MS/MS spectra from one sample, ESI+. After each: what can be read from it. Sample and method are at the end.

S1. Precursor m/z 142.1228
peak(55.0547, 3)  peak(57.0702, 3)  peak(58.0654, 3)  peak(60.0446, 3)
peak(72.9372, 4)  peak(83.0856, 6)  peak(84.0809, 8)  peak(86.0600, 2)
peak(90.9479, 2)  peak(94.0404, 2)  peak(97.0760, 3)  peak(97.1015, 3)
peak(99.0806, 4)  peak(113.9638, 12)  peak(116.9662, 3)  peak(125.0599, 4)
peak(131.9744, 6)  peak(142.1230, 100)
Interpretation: Ion formula C8H16NO+; adduct and structure open. A better scan would help confirm this. RT = 3.2 min

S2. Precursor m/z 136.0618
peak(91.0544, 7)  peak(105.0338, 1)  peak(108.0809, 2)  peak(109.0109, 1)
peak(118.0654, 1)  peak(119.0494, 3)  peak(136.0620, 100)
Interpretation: Ion formula C5H6N5+; adduct and structure open. RT = 3.2 min

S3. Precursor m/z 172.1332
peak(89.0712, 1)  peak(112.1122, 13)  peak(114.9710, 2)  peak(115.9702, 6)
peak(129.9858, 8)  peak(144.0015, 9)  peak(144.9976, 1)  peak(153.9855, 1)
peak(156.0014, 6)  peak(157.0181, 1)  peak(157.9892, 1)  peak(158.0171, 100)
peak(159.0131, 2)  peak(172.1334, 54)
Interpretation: Ion formula probably C9H18NO2+. Much of the strong signal is not assigned to this ion. RT = 3.2 min

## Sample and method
Mass spectrometer: Q Exactive HF
Sample: setting: river, Luxembourg monitoring; material: river surface water; method: LC-HRMS Q Exactive HF, positive mode; extract: solid-phase extraction (HLB disk), acetonitrile/water 10:90
Data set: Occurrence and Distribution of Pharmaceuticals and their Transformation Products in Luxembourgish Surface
